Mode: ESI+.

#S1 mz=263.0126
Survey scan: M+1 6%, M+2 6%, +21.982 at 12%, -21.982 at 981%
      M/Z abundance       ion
 263.0125        79 C6H12N2NaO4S2+ precursor
 245.1130         9
 199.1077        14
 175.9811         8 C3H7NNaO2S2+ (C3H5NO2 lost)
 147.1121        11
 144.0090        25 C3H7NNaO2S+
 141.9932       100 C3H5NNaO2S+
 133.0970        25
 130.0862        45 C6H12NO2+
 130.0502        13 C5H8NO3+
 117.0738         7
 116.0706        92 C5H10NO2+
 115.0866        23 C5H11N2O+
 104.1073        29
  84.0811        43 C5H10N+
  84.0449        16 C4H6NO+
  70.0657        47  C4H8N+
  60.0815        32 C3H10N+
Annotation: Tentative composition C6H12N2NaO4S2+. Class: Carboxylic acids and derivatives. Estimated probability 0.68. Retention time: 1.4 min. CE 30.
Possible structures for C6H12N2O4S2 [M+Na]+ (probability): 30% Cystine, NC(CSSCC(N)C(=O)O)C(=O)O | 70% not listed

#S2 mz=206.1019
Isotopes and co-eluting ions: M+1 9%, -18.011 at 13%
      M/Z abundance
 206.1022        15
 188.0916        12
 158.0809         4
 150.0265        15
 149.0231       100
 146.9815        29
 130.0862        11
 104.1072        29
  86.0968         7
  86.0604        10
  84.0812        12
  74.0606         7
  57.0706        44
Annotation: Ion formula C8H16NO5+; adduct and structure open. Some main peaks are unassigned, so the spectrum may be mixed. Retention time: 1.4 min. CE 30.

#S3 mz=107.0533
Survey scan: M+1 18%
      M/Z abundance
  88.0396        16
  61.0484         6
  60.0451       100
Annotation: Likely SERINE, NC(CO)C(=O)O (C3H7NO3, [M+H]+). What was isolated is the M+1 isotope of that ion. Estimated probability 0.82. Retention time: 1.4 min. CE 30.

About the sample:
Organism: Mus musculus
Instrument: Thermo Q Exactive Orbitrap
Material: kidney
Strain: C57BL/6
Method: positive mode
Time: day 21 after surgery
Treatment: sham surgery
Dataset: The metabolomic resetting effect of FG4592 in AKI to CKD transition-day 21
